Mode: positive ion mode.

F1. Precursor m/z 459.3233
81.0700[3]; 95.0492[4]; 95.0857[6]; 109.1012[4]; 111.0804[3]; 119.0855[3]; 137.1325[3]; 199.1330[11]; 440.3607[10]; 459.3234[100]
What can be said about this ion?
Fragments with one fitting formula: 137.1325 C10H17+, 119.0855 C9H11+, 109.1012 C8H13+, 95.0857 C7H11+, 81.0700 C6H9+. Retention 334 s.

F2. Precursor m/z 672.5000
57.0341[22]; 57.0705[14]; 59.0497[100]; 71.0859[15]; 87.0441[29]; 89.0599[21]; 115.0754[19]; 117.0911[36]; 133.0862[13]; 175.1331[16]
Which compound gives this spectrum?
Ion formula probably C37H70NO9+. This scan alone may not settle the call. Estimated probability 0.62. Retention 335 s.
Assigned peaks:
m/z 175.1331 C9H19O3+
m/z 117.0911 C6H13O2+
m/z 115.0754 C6H11O2+
m/z 87.0441 C4H7O2+
m/z 71.0859 C5H11+
m/z 59.0497 C3H7O+
m/z 57.0705 C4H9+
m/z 57.0341 C3H5O+

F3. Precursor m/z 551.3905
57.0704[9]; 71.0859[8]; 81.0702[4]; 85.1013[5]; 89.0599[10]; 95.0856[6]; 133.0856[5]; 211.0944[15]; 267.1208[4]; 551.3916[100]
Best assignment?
Ion formula probably C30H56NaO7+. Retention 336 s.
Assigned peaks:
m/z 551.3916 C30H56NaO7+ (precursor)
m/z 267.1208 C12H20NaO5+
m/z 211.0944 C9H16NaO4+
m/z 95.0856 C7H11+
m/z 85.1013 C6H13+
m/z 81.0702 C6H9+
m/z 71.0859 C5H11+
m/z 57.0704 C4H9+

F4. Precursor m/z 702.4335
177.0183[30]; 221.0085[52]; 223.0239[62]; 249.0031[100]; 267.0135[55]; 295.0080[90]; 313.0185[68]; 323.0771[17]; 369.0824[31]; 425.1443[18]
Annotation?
Candidate ion formulas, none certain: C36H65NO10P+ (100% of fragment height). Retention 337 s.

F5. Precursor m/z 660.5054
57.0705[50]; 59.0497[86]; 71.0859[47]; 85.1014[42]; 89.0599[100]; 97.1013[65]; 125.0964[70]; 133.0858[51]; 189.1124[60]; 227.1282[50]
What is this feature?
Ion formula probably C36H70NO9+. Retention 338 s.
Assigned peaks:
m/z 227.1282 C12H19O4+
m/z 189.1124 C9H17O4+
m/z 125.0964 C8H13O+
m/z 97.1013 C7H13+
m/z 85.1014 C6H13+
m/z 71.0859 C5H11+
m/z 59.0497 C3H7O+
m/z 57.0705 C4H9+

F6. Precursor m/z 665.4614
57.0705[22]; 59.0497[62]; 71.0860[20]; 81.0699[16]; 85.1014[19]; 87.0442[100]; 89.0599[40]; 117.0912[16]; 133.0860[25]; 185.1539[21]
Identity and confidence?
Ion formula probably C36H66NaO9+. Retention 338 s.
Assigned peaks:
m/z 185.1539 C11H21O2+
m/z 117.0912 C6H13O2+
m/z 87.0442 C4H7O2+
m/z 85.1014 C6H13+
m/z 81.0699 C6H9+
m/z 71.0860 C5H11+
m/z 59.0497 C3H7O+
m/z 57.0705 C4H9+

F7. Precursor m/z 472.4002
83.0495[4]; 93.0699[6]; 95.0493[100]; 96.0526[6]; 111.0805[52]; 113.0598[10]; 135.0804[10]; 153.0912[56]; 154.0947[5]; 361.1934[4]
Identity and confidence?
Ion formula probably C27H54NO5+. This scan alone may not settle the call. Estimated probability 0.72. Retention 342 s.
Assigned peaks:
m/z 153.0912 C9H13O2+
m/z 135.0804 C9H11O+
m/z 113.0598 C6H9O2+
m/z 111.0805 C7H11O+
m/z 95.0493 C6H7O+
m/z 93.0699 C7H9+

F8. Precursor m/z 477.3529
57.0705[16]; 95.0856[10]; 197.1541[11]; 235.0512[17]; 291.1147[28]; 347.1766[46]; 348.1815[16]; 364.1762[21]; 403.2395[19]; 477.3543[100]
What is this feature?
Ion formula probably C27H50NaO5+. This scan alone may not settle the call. Retention 342 s.

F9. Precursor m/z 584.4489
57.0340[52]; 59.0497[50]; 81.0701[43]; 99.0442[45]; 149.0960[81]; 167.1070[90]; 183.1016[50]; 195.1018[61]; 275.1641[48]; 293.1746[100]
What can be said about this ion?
Ion formula probably C33H62NO7+. Estimated probability 0.58. Retention 343 s.
Assigned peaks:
m/z 293.1746 C17H25O4+
m/z 275.1641 C17H23O3+
m/z 195.1018 C11H15O3+
m/z 183.1016 C10H15O3+
m/z 167.1070 C10H15O2+
m/z 149.0960 C10H13O+
m/z 99.0442 C5H7O2+
m/z 81.0701 C6H9+
m/z 59.0497 C3H7O+
m/z 57.0340 C3H5O+

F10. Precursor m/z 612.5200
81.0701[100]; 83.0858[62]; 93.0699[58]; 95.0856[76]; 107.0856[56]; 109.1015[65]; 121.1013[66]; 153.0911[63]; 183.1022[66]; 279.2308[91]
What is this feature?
Ion formula probably C36H70NO6+. Estimated probability 0.56. Retention 344 s.
Assigned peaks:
m/z 279.2308 C18H31O2+
m/z 183.1022 C10H15O3+
m/z 153.0911 C9H13O2+
m/z 121.1013 C9H13+
m/z 109.1015 C8H13+
m/z 107.0856 C8H11+
m/z 95.0856 C7H11+
m/z 93.0699 C7H9+
m/z 83.0858 C6H11+
m/z 81.0701 C6H9+

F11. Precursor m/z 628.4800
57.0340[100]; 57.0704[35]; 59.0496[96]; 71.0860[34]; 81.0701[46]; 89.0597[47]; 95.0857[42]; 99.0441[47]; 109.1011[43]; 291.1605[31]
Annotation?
Ion formula probably C35H66NO8+. Estimated probability 0.59. Retention 344 s.
Assigned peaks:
m/z 291.1605 C17H23O4+
m/z 109.1011 C8H13+
m/z 99.0441 C5H7O2+
m/z 95.0857 C7H11+
m/z 81.0701 C6H9+
m/z 71.0860 C5H11+
m/z 59.0496 C3H7O+
m/z 57.0704 C4H9+
m/z 57.0340 C3H5O+

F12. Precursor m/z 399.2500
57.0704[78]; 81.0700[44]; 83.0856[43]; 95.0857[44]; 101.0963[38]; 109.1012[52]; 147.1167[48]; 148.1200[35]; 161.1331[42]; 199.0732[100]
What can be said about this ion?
Tentatively Tri(butoxyethyl)phosphate, CCCCOCCOP(=O)(OCCOCCCC)OCCOCCCC (C18H39O7P, [M+H]+). This scan alone may not settle the call. Estimated probability 0.64. Retention 345 s.
Assigned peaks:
m/z 199.0732 C6H16O5P+
m/z 161.1331 C12H17+
m/z 147.1167 C11H15+
m/z 109.1012 C8H13+
m/z 101.0963 C6H13O+
m/z 95.0857 C7H11+
m/z 83.0856 C6H11+
m/z 81.0700 C6H9+
m/z 57.0704 C4H9+
Possible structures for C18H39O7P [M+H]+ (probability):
Tri(butoxyethyl)phosphate, CCCCOCCOP(=O)(OCCOCCCC)OCCOCCCC: 64%
tris[2-(2-methylpropoxy)ethyl] phosphate, CC(C)COCCOP(=O)(OCCOCC(C)C)OCCOCC(C)C: 3%
tris(2-butan-2-yloxyethyl) phosphate, CCC(C)OCCOP(=O)(OCCOC(C)CC)OCCOC(C)CC: 3%
none of these: 30%

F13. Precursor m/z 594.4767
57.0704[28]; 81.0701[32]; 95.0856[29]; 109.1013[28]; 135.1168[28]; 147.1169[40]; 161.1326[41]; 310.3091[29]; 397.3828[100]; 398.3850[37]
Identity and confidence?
Ion formula probably C35H64NO6+. This scan alone may not settle the call. Estimated probability 0.88. Retention 346 s.
Assigned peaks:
m/z 397.3828 C29H49+ loss of C6H15NO6
m/z 310.3091 C20H40NO+
m/z 161.1326 C12H17+
m/z 147.1169 C11H15+
m/z 135.1168 C10H15+
m/z 109.1013 C8H13+
m/z 95.0856 C7H11+
m/z 81.0701 C6H9+
m/z 57.0704 C4H9+

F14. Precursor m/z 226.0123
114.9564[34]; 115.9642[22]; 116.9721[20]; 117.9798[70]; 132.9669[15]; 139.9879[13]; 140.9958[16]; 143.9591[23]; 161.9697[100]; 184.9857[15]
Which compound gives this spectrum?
Reads as inorganic or metal-containing ion. Estimated probability 0.80. Retention 347 s.

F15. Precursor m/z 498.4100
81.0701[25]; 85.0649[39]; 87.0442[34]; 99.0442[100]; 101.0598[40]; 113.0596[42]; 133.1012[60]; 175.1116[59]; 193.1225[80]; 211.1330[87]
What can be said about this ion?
Fragments with one fitting formula: 133.1012 C10H13+, 87.0442 C4H7O2+, 81.0701 C6H9+. Retention 347 s.

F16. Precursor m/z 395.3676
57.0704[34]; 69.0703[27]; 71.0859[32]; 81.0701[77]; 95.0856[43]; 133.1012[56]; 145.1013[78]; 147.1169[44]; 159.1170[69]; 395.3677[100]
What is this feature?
C29H47+; most likely C29H50O2 as [M+H-2H2O]+. No structure assigned. Class: Steroids and steroid derivatives. Estimated probability 0.86. Retention 348 s.
Assigned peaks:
m/z 395.3677 C29H47+ (precursor)
m/z 159.1170 C12H15+
m/z 147.1169 C11H15+
m/z 145.1013 C11H13+
m/z 133.1012 C10H13+
m/z 95.0856 C7H11+
m/z 81.0701 C6H9+
m/z 71.0859 C5H11+
m/z 69.0703 C5H9+
m/z 57.0704 C4H9+

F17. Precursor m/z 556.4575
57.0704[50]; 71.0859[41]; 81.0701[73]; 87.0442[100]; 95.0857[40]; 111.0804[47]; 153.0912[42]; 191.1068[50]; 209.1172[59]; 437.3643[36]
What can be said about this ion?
C32H62NO6+; most likely C32H58O6 as [M+NH4]+. No structure assigned. This scan alone may not settle the call. Estimated probability 0.79. Retention 348 s.
Assigned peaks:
m/z 437.3643 C27H49O4+ loss of C5H13NO2
m/z 209.1172 C12H17O3+
m/z 191.1068 C12H15O2+
m/z 153.0912 C9H13O2+
m/z 111.0804 C7H11O+
m/z 95.0857 C7H11+
m/z 87.0442 C4H7O2+
m/z 81.0701 C6H9+
m/z 71.0859 C5H11+
m/z 57.0704 C4H9+

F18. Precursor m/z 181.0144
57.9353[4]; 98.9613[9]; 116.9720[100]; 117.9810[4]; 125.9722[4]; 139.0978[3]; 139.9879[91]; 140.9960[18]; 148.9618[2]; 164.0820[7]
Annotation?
Reads as inorganic or metal-containing ion. Estimated probability 0.80. Retention 348 s.

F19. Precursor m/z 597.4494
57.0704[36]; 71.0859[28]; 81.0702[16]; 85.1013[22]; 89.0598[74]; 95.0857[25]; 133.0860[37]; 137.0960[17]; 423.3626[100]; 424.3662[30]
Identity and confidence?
Fragments with one fitting formula: 95.0857 C7H11+, 89.0598 C4H9O2+, 85.1013 C6H13+, 81.0702 C6H9+, 71.0859 C5H11+, 57.0704 C4H9+. Commonly read as 89.0598 (polyethylene glycol unit), though other structures fit. Retention 349 s.

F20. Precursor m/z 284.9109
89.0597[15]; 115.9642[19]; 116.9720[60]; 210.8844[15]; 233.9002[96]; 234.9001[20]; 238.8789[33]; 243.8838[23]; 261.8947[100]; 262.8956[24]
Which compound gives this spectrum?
Reads as inorganic or metal-containing ion. Estimated probability 0.80. Retention 349 s.

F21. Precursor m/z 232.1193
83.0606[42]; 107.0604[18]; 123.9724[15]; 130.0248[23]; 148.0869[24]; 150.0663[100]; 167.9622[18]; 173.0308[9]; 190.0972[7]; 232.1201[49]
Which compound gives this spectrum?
C11H14N5O+; most likely C11H13N5O as [M+H]+. No structure assigned. Estimated probability 0.84. Retention 352 s.
Assigned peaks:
m/z 232.1201 C11H14N5O+ (precursor)
m/z 190.0972 C10H12N3O+ loss of CH2N2
m/z 150.0663 C7H8N3O+ loss of C4H6N2
m/z 148.0869 C8H10N3+ loss of C3H4N2O
m/z 107.0604 C6H7N2+ loss of C5H7N3O
m/z 83.0606 C4H7N2+ loss of C7H7N3O

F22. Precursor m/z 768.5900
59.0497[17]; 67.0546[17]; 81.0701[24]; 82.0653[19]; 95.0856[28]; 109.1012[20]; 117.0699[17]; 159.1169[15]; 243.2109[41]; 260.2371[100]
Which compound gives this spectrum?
C44H83NO7P+; most likely C44H82NO7P as [M+H]+. No structure assigned. Class: Glycerophospholipids. This scan alone may not settle the call. Estimated probability 0.74. Retention 352 s.
Assigned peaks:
m/z 260.2371 C18H30N+
m/z 243.2109 C18H27+
m/z 159.1169 C12H15+
m/z 117.0699 C9H9+
m/z 109.1012 C8H13+
m/z 95.0856 C7H11+
m/z 82.0653 C5H8N+
m/z 81.0701 C6H9+
m/z 67.0546 C5H7+
m/z 59.0497 C3H7O+

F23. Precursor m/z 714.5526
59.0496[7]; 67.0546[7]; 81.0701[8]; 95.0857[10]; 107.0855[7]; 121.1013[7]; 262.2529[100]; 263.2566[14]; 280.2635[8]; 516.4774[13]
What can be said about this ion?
A weak lead: HexCer 34:2;O3, C40H75NO9, [M+H]+. Estimated probability 0.65. Retention 353 s.
Assigned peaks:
m/z 516.4774 C34H62NO2+ loss of C6H14O7
m/z 280.2635 C18H34NO+
m/z 262.2529 C18H32N+
m/z 121.1013 C9H13+
m/z 107.0855 C8H11+
m/z 95.0857 C7H11+
m/z 81.0701 C6H9+
m/z 67.0546 C5H7+
m/z 59.0496 C3H7O+

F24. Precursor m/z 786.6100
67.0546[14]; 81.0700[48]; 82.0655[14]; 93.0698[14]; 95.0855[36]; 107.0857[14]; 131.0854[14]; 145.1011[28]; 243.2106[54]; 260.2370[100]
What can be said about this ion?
A weak lead: HexCer 38:2;O4, C44H83NO10, [M+H]+. Estimated probability 0.73. Retention 353 s.
Assigned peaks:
m/z 260.2370 C18H30N+
m/z 243.2106 C18H27+
m/z 145.1011 C11H13+
m/z 131.0854 C10H11+
m/z 107.0857 C8H11+
m/z 95.0855 C7H11+
m/z 93.0698 C7H9+
m/z 82.0655 C5H8N+
m/z 81.0700 C6H9+
m/z 67.0546 C5H7+

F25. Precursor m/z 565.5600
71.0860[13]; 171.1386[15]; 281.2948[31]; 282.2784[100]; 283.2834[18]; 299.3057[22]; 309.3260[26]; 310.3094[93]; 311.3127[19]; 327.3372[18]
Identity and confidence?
Fragments with one fitting formula: 171.1386 C10H19O2+, 71.0860 C5H11+. Retention 353 s.

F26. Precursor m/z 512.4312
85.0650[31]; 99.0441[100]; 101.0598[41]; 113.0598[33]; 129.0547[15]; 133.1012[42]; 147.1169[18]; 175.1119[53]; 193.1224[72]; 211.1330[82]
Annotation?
C30H58NO5+; most likely C30H54O5 as [M+NH4]+. No structure assigned. Estimated probability 0.77. Retention 355 s.
Assigned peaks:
m/z 211.1330 C12H19O3+
m/z 193.1224 C12H17O2+
m/z 175.1119 C12H15O+
m/z 147.1169 C11H15+
m/z 133.1012 C10H13+
m/z 129.0547 C6H9O3+
m/z 113.0598 C6H9O2+
m/z 101.0598 C5H9O2+
m/z 99.0441 C5H7O2+
m/z 85.0650 C5H9O+

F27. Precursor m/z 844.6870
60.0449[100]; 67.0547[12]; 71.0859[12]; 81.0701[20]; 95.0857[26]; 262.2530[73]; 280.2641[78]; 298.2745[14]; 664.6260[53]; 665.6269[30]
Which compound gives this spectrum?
A weak lead: HexCer 42:1;O4, C48H93NO10, [M+H]+. Estimated probability 0.60. Retention 355 s.
Assigned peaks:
m/z 665.6269 C46H81O2+ loss of C2H13NO8
m/z 664.6260 C42H82NO4+ loss of C6H12O6
m/z 298.2745 C18H36NO2+
m/z 280.2641 C18H34NO+
m/z 262.2530 C18H32N+
m/z 95.0857 C7H11+
m/z 81.0701 C6H9+
m/z 71.0859 C5H11+
m/z 67.0547 C5H7+
m/z 60.0449 C2H6NO+

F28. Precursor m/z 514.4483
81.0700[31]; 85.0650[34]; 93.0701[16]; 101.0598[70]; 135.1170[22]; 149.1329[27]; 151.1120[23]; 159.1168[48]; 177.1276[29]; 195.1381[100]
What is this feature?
Candidate ion formulas, none certain: C30H60NO5+ (96% of fragment height). If C30H60NO5+: fragment formulas: 195.1381 C12H19O2+, 177.1276 C12H17O+, 159.1168 C12H15+, 151.1120 C10H15O+, 149.1329 C11H17+, 135.1170 C10H15+, 101.0598 C5H9O2+, 93.0701 C7H9+, 85.0650 C5H9O+, 81.0700 C6H9+. Retention 357 s.

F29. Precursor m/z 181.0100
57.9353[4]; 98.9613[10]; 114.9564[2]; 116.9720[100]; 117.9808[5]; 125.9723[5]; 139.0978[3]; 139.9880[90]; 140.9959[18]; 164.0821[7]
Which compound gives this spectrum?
Reads as inorganic or metal-containing ion. This scan alone may not settle the call. Estimated probability 0.75. Retention 359 s.

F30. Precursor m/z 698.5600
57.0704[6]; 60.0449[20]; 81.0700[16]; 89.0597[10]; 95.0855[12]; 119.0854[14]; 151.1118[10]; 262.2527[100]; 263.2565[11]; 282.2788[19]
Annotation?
Ion formula probably C40H76NO8+. This scan alone may not settle the call. Estimated probability 0.73. Retention 359 s.
Assigned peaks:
m/z 282.2788 C18H36NO+
m/z 262.2527 C18H32N+
m/z 151.1118 C10H15O+
m/z 119.0854 C9H11+
m/z 95.0855 C7H11+
m/z 81.0700 C6H9+
m/z 60.0449 C2H6NO+
m/z 57.0704 C4H9+

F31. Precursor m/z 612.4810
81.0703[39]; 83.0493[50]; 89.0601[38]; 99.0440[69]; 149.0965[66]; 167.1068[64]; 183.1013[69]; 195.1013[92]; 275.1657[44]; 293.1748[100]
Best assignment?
Ion formula probably C35H66NO7+. Estimated probability 0.58. Retention 360 s.
Assigned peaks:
m/z 293.1748 C17H25O4+
m/z 275.1657 C17H23O3+
m/z 195.1013 C11H15O3+
m/z 183.1013 C10H15O3+
m/z 167.1068 C10H15O2+
m/z 149.0965 C10H13O+
m/z 99.0440 C5H7O2+
m/z 83.0493 C5H7O+
m/z 81.0703 C6H9+

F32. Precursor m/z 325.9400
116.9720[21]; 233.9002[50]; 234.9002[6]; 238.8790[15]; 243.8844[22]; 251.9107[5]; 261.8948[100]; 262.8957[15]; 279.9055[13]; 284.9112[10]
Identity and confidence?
Reads as inorganic or metal-containing ion. Estimated probability 0.80. Retention 361 s.

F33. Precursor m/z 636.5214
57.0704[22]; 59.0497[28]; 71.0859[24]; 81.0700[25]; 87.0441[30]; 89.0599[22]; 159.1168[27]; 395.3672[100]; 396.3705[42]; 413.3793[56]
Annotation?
Ion formula probably C38H70NO6+. Estimated probability 0.81. Retention 362 s.
Assigned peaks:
m/z 413.3793 C29H49O+
m/z 159.1168 C12H15+
m/z 87.0441 C4H7O2+
m/z 81.0700 C6H9+
m/z 71.0859 C5H11+
m/z 59.0497 C3H7O+
m/z 57.0704 C4H9+

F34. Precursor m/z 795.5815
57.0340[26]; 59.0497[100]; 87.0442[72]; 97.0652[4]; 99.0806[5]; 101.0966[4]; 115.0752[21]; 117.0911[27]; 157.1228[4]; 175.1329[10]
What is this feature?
Fragments with one fitting formula: 87.0442 C4H7O2+, 59.0497 C3H7O+, 57.0340 C3H5O+. Retention 362 s.

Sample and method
Species: Homo sapiens
MS platform: Q Exactive
Material: arm skin swab
Extract: ethanol-water (9:1)
Method: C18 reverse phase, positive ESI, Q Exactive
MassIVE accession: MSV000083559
